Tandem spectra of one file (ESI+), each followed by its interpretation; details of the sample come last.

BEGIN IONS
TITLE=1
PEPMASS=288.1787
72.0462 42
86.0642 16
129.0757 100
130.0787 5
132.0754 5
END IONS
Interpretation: Likely magnesium adduct ion: MgC13H28O5+. Confidence 0.64. Eluted at 133 s.

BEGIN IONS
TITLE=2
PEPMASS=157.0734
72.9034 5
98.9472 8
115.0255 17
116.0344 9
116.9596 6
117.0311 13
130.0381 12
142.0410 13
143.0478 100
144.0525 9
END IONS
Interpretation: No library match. Formula: undetermined. Losses from the precursor: C3H6 to 115.0255. By mass alone: 116.0344 C4H6NO3+. Eluted at 134 s.

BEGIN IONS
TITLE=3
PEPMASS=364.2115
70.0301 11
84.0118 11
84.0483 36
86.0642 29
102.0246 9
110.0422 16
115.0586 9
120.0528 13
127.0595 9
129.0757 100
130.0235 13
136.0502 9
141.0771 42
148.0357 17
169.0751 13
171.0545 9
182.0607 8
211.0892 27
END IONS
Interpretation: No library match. Formula: undetermined. By mass alone: 141.0771 C5H9N4O+, 136.0502 C6H6N3O+. Eluted at 136 s.

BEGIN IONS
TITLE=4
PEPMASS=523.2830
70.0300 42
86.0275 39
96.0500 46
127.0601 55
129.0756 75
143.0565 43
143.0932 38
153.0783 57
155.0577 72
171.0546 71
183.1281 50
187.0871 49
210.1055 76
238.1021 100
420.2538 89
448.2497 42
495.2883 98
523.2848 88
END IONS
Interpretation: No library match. Formula: undetermined. Losses from the precursor: CO to 495.2883, C2H5NO2 to 448.2497. By mass alone: 143.0932 C5H11N4O+. Eluted at 138 s.

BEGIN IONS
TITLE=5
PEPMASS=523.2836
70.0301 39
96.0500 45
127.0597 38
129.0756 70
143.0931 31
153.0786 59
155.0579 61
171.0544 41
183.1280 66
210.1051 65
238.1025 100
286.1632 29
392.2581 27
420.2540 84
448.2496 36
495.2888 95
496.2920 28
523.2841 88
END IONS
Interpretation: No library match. Formula: undetermined. Losses from the precursor: CO to 495.2888, C2H5NO2 to 448.2496. By mass alone: 143.0931 C5H11N4O+. Eluted at 141 s.

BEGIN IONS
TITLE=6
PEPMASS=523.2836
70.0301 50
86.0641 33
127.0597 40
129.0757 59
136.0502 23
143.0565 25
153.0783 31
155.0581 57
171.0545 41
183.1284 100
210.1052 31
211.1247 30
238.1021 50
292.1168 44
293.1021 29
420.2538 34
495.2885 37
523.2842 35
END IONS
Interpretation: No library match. Formula: undetermined. Losses from the precursor: CO to 495.2885. Eluted at 143 s.

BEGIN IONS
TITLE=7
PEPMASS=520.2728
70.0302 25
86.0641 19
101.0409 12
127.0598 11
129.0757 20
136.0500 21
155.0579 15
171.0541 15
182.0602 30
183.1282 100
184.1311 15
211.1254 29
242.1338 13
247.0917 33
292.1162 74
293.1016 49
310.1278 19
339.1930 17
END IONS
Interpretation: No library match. Formula: undetermined. By mass alone: 136.0500 C6H6N3O+. Eluted at 146 s.

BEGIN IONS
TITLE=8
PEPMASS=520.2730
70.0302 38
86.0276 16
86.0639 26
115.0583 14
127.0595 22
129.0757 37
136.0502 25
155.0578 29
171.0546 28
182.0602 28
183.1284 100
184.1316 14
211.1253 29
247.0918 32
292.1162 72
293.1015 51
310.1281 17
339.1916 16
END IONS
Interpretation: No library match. Formula: undetermined. By mass alone: 136.0502 C6H6N3O+. Eluted at 147 s.

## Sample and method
Species: Propionibacterium sp.
MS platform: impact HD
Material: culture extract of skin isolate
Setting: human skin isolate
Medium: TSB
Extract: SPE HLB, 100% MeOH elution
Study: Human Skin Microbiome Isolates
